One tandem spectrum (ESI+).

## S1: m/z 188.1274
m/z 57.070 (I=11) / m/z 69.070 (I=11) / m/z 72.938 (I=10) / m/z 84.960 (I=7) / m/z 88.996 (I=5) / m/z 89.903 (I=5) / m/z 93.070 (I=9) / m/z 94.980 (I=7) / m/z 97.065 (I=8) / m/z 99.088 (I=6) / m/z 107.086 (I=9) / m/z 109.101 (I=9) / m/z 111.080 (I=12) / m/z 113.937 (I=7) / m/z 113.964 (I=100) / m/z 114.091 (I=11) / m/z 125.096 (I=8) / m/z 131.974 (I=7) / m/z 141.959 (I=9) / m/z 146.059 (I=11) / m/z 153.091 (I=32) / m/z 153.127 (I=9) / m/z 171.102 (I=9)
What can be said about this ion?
Likely formula C9H14O3 ([M+NH4]+, ion C9H18NO3+). Some main peaks are unassigned, so the spectrum may be mixed. RT = 3.2 min

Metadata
The study covers: Bacteria, Fungi
MS platform: Q Exactive Plus
Sample: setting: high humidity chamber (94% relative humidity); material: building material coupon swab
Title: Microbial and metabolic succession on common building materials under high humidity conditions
Tags: metabolomics, built environment
MassIVE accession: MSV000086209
